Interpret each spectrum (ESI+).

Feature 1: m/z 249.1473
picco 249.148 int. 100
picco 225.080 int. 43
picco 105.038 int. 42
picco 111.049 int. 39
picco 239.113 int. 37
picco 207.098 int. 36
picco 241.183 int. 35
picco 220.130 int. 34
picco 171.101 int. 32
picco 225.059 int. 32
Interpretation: Tentative composition C15H21O3+. This ion alone may not settle the call. Much of the strong signal is not assigned to this ion. Observed at 206 s.

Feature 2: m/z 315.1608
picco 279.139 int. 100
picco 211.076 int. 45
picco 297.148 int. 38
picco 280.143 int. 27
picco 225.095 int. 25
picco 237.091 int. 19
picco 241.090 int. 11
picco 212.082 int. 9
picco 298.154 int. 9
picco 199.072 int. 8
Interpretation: Tentatively Oc1ccc2cc1Oc1ccc(cc1)CCC(O)CC(O)CC2 or a related isomer (C19H22O4, [M+H]+). Estimated probability 0.50. Observed at 210 s.
Annotated peaks: 211.076 C14H11O2+ (loss of C5H12O2) | 237.091 C16H13O2+ (loss of C3H10O2) | 279.139 C19H19O2+ (loss of 2 H2O) | 297.148 C19H21O3+ (loss of H2O)
Ranked candidates for C19H22O4 [M+H]+: Oc1ccc2cc1Oc1ccc(cc1)CCC(O)CC(O)CC2 (19%) | Oc1ccc2cc1Oc1ccc(cc1)CCCCC(O)C(O)C2 (in silico) (4%) | Oc1ccc2cc1Oc1ccc(cc1)C(O)CCCC(O)CC2 (4%) | Oc1ccc2cc1Oc1ccc(cc1)C(O)CC(O)CCCC2 (3%) | other (70%)

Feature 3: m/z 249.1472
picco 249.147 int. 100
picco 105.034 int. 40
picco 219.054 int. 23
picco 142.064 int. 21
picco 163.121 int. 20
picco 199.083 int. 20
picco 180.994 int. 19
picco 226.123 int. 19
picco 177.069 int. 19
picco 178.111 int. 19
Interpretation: Tentative composition C15H21O3+. This ion alone may not settle the call. Much of the strong signal is not assigned to this ion. Observed at 210 s.

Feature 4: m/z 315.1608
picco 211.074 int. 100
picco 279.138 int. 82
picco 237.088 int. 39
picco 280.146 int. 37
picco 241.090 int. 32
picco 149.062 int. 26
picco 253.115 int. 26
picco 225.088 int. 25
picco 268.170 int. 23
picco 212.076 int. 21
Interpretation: Tentative composition C19H23O4+. Observed at 212 s.

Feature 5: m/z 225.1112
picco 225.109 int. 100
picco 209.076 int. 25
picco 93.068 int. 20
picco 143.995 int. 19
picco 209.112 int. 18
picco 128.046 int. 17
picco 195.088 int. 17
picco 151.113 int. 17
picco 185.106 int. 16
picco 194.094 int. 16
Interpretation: Tentative composition C12H17O4+. This ion alone may not settle the call. Much of the strong signal is not assigned to this ion. Observed at 218 s.

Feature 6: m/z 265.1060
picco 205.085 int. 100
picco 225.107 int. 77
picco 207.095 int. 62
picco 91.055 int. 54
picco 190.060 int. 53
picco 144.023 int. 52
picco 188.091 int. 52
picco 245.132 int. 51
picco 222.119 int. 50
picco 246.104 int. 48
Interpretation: The ion is C14H17O5+. This scan alone may not settle the call. Much of the strong signal is not assigned to this ion. Observed at 219 s.

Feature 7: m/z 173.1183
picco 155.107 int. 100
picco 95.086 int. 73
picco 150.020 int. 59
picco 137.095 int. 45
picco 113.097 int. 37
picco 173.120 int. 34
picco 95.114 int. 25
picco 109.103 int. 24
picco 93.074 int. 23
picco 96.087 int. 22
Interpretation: Likely formula C9H16O3 ([M+H]+, ion C9H17O3+). Observed at 221 s.

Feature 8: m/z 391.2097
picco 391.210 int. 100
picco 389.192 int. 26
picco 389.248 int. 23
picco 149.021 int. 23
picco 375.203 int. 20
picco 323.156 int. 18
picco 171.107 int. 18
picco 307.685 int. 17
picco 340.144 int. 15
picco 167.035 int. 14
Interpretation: Tentative composition C20H32NaO6+. Observed at 223 s.

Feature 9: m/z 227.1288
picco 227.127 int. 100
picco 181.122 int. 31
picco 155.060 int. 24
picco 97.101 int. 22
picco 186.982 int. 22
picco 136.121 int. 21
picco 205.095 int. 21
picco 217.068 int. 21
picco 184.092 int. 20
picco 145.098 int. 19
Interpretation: Tentative composition C12H19O4+. Much of the strong signal is not assigned to this ion. Observed at 228 s.

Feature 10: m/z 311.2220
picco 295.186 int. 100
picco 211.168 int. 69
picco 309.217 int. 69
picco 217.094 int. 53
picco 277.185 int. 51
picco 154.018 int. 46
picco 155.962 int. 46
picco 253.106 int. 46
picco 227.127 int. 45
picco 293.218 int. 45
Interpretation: Tentative composition C18H31O4+. This scan alone may not settle the call. Much of the strong signal is not assigned to this ion. Observed at 230 s.

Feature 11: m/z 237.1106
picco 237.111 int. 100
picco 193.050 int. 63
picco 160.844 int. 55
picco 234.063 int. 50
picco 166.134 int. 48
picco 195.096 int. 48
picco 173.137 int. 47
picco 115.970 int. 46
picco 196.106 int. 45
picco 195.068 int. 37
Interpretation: Tentative composition C11H18NaO4+. This ion alone may not settle the call. Much of the strong signal is not assigned to this ion. Observed at 234 s.

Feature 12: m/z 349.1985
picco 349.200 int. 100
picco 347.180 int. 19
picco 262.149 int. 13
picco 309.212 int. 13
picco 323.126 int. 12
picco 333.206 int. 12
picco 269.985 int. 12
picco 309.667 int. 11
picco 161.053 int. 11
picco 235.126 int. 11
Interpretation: Tentative composition C18H30NaO5+. This ion alone may not settle the call. Observed at 245 s.

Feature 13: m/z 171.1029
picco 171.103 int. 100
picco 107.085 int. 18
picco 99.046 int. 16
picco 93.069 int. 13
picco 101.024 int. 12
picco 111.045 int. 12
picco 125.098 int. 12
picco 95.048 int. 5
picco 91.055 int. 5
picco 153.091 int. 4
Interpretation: Likely formula C9H14O3 ([M+H]+, ion C9H15O3+). Estimated probability 0.83. Observed at 249 s.
Annotated peaks: 91.055 C7H7+ (loss of C2H8O3) | 93.069 C7H9+ (loss of C2H6O3) | 95.048 C6H7O+ (loss of C3H8O2) | 99.046 C5H7O2+ (loss of C4H8O) | 101.024 C4H5O3+ (loss of C5H10) | 107.085 C8H11+ (loss of CH2O2 + H2O) | 111.045 C6H7O2+ (loss of C3H8O) | 153.091 C9H13O2+ (loss of H2O) | 171.103 precursor
Ranked candidates for C9H14O3 [M+H]+: 4-methoxy-2-propyl-2,3-dihydropyran-6-one, CCCC1CC(OC)=CC(=O)O1 (10%) | other (90%)

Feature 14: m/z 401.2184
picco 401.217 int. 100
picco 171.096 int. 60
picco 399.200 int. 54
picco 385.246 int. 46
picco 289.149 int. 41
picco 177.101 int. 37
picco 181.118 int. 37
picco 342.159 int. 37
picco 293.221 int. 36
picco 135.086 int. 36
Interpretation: Tentative composition C20H33O8+. This ion alone may not settle the call. Much of the strong signal is not assigned to this ion. Observed at 251 s.

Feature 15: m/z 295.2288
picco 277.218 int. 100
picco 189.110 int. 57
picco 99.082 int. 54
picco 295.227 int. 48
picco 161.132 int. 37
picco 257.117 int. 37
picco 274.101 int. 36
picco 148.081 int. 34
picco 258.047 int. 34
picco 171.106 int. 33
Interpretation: Tentative composition C18H31O3+. Much of the strong signal is not assigned to this ion. Observed at 251 s.

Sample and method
Organism: Homo sapiens
MS platform: maXis
Extract: ethanol-water (1:1)
Method: maXis Impact, ESI positive
Time: 4 months after first collection (Time2)
Material: phone surface swab
Title: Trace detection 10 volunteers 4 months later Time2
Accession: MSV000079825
